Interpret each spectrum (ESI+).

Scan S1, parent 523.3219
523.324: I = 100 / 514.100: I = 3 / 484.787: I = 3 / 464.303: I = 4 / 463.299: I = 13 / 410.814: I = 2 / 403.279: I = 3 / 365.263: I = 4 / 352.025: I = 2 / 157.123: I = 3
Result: Tentative composition C27H48NaO8+. This ion alone may not settle the call. Elutes at 8.2 min.

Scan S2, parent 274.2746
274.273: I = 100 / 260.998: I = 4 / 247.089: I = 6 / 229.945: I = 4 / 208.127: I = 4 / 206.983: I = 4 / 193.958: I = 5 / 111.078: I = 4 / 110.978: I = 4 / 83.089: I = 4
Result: Tentative composition C16H36NO2+. Elutes at 3.0 min.

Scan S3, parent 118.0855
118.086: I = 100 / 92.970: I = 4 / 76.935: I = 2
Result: The ion is C5H12NO2+. This scan alone may not settle the call. Elutes at 6.9 min.

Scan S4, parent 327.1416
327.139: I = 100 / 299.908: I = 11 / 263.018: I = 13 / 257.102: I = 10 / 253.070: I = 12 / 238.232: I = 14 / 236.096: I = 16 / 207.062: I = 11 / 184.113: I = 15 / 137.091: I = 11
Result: The ion is C14H24NaO7+. This ion alone may not settle the call. Elutes at 3.0 min.

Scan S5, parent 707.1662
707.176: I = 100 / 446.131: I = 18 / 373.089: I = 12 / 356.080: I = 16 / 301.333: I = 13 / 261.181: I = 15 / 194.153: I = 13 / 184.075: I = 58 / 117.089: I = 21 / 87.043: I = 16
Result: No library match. No formula scored well. Elutes at 10.0 min.

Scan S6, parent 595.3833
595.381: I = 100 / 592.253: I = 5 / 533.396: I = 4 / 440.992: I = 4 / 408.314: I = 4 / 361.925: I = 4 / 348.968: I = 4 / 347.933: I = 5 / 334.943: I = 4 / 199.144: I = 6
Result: Tentative composition C31H56NaO9+. This ion alone may not settle the call. Elutes at 5.0 min.

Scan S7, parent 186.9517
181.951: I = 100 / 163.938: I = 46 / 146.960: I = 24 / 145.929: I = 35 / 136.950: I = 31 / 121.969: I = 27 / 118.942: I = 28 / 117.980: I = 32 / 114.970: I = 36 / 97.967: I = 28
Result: Reads as inorganic or metal-containing ion. This scan alone may not settle the call. Estimated probability 0.78. Elutes at 15.0 min.

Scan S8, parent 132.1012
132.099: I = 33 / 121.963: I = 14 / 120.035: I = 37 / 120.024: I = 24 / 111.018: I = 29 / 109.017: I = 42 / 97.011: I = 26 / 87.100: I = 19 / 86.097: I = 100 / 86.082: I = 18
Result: Tentative composition C6H14NO2+. This scan alone may not settle the call. Some main peaks are unassigned, so the spectrum may be mixed. Elutes at 12.9 min.

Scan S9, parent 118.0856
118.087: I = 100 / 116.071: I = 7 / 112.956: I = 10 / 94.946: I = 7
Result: Tentative composition C5H12NO2+. This scan alone may not settle the call. Elutes at 13.1 min.

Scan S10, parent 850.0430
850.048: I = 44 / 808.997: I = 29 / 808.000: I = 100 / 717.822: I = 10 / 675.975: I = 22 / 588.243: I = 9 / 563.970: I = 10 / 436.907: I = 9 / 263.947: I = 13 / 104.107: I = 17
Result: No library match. No formula scored well. Elutes at 5.1 min.

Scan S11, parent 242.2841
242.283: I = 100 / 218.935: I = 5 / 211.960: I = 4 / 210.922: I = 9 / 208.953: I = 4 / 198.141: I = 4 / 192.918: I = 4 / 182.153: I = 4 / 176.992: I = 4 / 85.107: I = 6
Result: Tentative composition C16H36N+. Elutes at 7.0 min.

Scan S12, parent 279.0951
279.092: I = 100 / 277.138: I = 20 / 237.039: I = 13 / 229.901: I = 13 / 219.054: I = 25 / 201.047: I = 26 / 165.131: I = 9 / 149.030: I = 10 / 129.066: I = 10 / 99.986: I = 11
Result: Tentative composition C18H16OP+. This scan alone may not settle the call. Elutes at 2.9 min.

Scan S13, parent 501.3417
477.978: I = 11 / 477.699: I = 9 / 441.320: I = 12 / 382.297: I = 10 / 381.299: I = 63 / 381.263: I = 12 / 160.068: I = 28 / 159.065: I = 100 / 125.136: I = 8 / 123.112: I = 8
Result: Likely formula C27H48O8 ([M+H]+, ion C27H49O8+). Class: Carboxylic acids and derivatives. Estimated probability 0.77. Elutes at 8.1 min.
Peak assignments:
  441.320 C25H45O6+ (C2H4O2 lost)
  381.299 C23H41O4+
  381.263 C22H37O5+
  159.065 C7H11O4+
Structure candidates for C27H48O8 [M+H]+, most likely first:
  2,3-diacetyloxypropyl 12-acetyloxyoctadecanoate, CCCCCCC(CCCCCCCCCCC(=O)OCC(COC(C)=O)OC(C)=O)OC(C)=O 39%
  2,3-diacetyloxypropyl 3-acetyloxyoctadecanoate, CCCCCCCCCCCCCCCC(CC(=O)OCC(COC(C)=O)OC(C)=O)OC(C)=O 5%
  CCCCCCCC(CCCCCCCCCC(=O)OCC(COC(C)=O)OC(C)=O)OC(C)=O 5%
  2,3-diacetyloxypropyl 9-acetyloxyoctadecanoate, CCCCCCCCCC(CCCCCCCC(=O)OCC(COC(C)=O)OC(C)=O)OC(C)=O 4%
  2,3-diacetyloxypropyl 10-acetyloxyoctadecanoate, CCCCCCCCC(CCCCCCCCC(=O)OCC(COC(C)=O)OC(C)=O)OC(C)=O 3%
  none of these 44%

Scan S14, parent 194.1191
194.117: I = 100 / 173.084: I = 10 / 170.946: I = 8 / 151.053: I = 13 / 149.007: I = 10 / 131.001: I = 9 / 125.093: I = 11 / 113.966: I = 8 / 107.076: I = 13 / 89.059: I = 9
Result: Tentative composition C11H16NO2+. This scan alone may not settle the call. Elutes at 2.7 min.

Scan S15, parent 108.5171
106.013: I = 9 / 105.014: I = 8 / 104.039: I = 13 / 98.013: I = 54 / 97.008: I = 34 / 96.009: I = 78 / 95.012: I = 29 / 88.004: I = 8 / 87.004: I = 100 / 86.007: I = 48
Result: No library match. No formula scored well. Elutes at 14.7 min.

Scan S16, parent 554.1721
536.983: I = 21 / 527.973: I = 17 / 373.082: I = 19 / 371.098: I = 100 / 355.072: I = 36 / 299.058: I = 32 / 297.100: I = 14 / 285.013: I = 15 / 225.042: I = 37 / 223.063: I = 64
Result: [M+Na]+ of C26H30FN3O6S; probably Aseripide, CC(C(=O)O)c1cccc(NC(=O)NCC(=O)N2C(C(=O)OC(C)(C)C)CSC2c2ccccc2F)c1 or a near isomer. Estimated probability 0.83. Elutes at 7.6 min.
Structure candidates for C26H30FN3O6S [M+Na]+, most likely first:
  Aseripide, CC(C(=O)O)c1cccc(NC(=O)NCC(=O)N2C(C(=O)OC(C)(C)C)CSC2c2ccccc2F)c1 83%
  none of these 17%

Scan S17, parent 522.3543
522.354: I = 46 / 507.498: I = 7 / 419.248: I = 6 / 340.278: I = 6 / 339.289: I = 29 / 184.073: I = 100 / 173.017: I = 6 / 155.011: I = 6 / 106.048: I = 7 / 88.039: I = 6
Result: Tentative composition C26H53NO7P+. Estimated probability 0.74. Elutes at 4.3 min.
Peak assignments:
  522.354 precursor
  339.289 C21H39O3+
  184.073 C5H15NO4P+
  155.011 C3H8O5P+
  88.039 C3H6NO2+

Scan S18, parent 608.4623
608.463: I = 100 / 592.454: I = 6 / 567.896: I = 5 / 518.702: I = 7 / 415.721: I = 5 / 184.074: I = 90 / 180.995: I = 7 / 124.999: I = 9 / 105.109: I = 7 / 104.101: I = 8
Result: Likely formula C32H66NO7P ([M+H]+, ion C32H67NO7P+). Estimated probability 0.74. Elutes at 9.2 min.
Peak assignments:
  608.463 precursor
  124.999 C2H6O4P+

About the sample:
Sample origin: Mus musculus
MS platform: Bruker impact HD (Q-TOF)
Run details: time: embryonic day 17.5
Title: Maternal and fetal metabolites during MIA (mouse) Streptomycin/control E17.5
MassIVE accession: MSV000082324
